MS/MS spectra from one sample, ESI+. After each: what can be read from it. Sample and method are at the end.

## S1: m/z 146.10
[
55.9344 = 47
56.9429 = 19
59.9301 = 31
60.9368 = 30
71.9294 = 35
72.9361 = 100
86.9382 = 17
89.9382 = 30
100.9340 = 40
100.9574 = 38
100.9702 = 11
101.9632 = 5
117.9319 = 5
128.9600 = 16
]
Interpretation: Likely inorganic or metal-containing ion. (p = 0.80). Retention 612 s.

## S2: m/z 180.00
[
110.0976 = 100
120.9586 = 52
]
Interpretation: Likely inorganic or metal-containing ion. A better scan would help confirm this. (p = 0.78). Retention 624 s.

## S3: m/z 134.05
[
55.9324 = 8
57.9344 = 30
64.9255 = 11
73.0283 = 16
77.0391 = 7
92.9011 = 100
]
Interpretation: Likely inorganic or metal-containing ion. A better scan would help confirm this. (p = 0.78). Retention 609 s.

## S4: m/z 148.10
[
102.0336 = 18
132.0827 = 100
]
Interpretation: Likely inorganic or metal-containing ion. A better scan would help confirm this. (p = 0.78). Retention 594 s.

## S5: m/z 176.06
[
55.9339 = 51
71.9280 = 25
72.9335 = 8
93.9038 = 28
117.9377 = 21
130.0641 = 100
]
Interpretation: Likely inorganic or metal-containing ion. A better scan would help confirm this. (p = 0.78). Retention 596 s.

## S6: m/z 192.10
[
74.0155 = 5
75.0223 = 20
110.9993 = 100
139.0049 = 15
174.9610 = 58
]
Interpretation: Likely inorganic or metal-containing ion. A better scan would help confirm this. (p = 0.78). Retention 633 s.

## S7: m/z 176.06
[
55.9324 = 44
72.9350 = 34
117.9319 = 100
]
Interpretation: Likely inorganic or metal-containing ion. A better scan would help confirm this. (p = 0.78). Retention 625 s.

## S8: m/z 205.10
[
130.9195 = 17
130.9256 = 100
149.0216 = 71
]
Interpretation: Likely inorganic or metal-containing ion. A better scan would help confirm this. (p = 0.78). Retention 592 s.

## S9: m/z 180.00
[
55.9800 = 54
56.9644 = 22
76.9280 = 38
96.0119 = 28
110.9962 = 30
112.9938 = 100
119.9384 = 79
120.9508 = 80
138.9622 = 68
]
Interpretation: Likely inorganic or metal-containing ion. A better scan would help confirm this. (p = 0.78). Retention 634 s.

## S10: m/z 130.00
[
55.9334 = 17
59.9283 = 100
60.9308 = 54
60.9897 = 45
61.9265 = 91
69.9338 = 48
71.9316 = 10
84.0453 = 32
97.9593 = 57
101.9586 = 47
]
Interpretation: Likely inorganic or metal-containing ion. (p = 0.80). Retention 598 s.

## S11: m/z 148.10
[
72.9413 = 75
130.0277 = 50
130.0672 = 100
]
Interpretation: Likely inorganic or metal-containing ion. A better scan would help confirm this. (p = 0.77). Retention 607 s.

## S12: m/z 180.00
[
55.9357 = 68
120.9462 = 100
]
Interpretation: Likely inorganic or metal-containing ion. A better scan would help confirm this. (p = 0.78). Retention 590 s.

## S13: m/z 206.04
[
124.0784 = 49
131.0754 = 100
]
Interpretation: Likely inorganic or metal-containing ion. A better scan would help confirm this. (p = 0.78). Retention 599 s.

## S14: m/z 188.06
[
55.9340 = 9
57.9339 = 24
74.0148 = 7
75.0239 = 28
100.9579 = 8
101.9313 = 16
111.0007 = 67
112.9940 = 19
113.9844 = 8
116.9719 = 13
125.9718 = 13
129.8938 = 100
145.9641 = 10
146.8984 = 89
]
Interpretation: Likely inorganic or metal-containing ion. A better scan would help confirm this. (p = 0.78). Retention 632 s.

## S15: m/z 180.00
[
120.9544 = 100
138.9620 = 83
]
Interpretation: Likely inorganic or metal-containing ion. A better scan would help confirm this. (p = 0.78). Retention 621 s.

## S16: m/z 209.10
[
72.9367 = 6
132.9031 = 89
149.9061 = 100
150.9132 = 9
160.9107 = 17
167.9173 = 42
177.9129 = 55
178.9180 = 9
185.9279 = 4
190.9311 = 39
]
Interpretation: Likely inorganic or metal-containing ion. (p = 0.80). Retention 600 s.

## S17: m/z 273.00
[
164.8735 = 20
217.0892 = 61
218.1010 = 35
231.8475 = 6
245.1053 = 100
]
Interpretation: Likely inorganic or metal-containing ion. A better scan would help confirm this. (p = 0.78). Retention 609 s.

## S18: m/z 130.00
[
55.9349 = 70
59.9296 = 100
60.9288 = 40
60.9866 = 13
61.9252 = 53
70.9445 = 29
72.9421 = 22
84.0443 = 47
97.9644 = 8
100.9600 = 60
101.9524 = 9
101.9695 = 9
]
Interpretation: Likely inorganic or metal-containing ion. (p = 0.80). Retention 618 s.

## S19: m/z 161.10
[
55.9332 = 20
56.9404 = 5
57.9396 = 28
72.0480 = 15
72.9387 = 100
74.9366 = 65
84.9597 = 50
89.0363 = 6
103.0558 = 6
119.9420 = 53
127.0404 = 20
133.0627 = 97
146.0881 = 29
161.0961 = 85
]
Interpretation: Likely inorganic or metal-containing ion. A better scan would help confirm this. (p = 0.78). Retention 613 s.

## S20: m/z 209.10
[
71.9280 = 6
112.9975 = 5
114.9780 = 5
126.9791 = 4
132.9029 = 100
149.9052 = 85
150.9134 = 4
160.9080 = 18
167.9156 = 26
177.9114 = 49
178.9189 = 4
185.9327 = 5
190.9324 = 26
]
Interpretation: Likely inorganic or metal-containing ion. (p = 0.80). Retention 634 s.

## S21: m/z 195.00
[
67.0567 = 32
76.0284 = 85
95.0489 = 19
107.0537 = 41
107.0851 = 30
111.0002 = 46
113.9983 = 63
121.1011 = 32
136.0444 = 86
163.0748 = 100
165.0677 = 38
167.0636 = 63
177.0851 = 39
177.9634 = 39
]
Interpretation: No confident formula. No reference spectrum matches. Retention 634 s.

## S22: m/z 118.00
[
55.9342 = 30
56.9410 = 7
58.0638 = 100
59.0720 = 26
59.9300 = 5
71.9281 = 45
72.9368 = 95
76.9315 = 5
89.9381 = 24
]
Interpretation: Likely inorganic or metal-containing ion. (p = 0.80). Retention 626 s.

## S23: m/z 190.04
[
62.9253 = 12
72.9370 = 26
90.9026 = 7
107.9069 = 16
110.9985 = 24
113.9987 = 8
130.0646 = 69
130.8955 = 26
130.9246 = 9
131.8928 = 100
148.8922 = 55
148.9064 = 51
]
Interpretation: Likely inorganic or metal-containing ion. A better scan would help confirm this. (p = 0.78). Retention 632 s.

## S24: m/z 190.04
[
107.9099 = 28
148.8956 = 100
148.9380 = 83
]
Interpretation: Likely inorganic or metal-containing ion. A better scan would help confirm this. (p = 0.78). Retention 617 s.

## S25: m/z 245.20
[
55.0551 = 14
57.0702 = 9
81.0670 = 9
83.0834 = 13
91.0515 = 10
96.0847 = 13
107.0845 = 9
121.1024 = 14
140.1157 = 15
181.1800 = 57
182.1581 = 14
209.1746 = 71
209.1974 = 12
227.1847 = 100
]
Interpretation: Likely inorganic or metal-containing ion. A better scan would help confirm this. (p = 0.78). Retention 626 s.

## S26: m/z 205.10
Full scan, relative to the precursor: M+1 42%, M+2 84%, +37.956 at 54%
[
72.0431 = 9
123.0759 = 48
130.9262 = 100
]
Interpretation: Likely inorganic or metal-containing ion. A better scan would help confirm this. (p = 0.78). Retention 603 s.

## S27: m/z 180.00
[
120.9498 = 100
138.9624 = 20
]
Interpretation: Likely inorganic or metal-containing ion. A better scan would help confirm this. (p = 0.78). Retention 636 s.

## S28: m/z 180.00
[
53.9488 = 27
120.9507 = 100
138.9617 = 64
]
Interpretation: Likely inorganic or metal-containing ion. A better scan would help confirm this. (p = 0.78). Retention 595 s.

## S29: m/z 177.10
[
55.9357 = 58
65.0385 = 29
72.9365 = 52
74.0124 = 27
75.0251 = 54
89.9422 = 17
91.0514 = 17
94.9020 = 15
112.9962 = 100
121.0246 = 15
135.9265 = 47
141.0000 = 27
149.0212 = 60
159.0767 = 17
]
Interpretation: No confident formula. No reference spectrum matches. Retention 633 s.

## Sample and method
Mass spectrometer: ABI Sciex 5600 TripleTOF
Preparation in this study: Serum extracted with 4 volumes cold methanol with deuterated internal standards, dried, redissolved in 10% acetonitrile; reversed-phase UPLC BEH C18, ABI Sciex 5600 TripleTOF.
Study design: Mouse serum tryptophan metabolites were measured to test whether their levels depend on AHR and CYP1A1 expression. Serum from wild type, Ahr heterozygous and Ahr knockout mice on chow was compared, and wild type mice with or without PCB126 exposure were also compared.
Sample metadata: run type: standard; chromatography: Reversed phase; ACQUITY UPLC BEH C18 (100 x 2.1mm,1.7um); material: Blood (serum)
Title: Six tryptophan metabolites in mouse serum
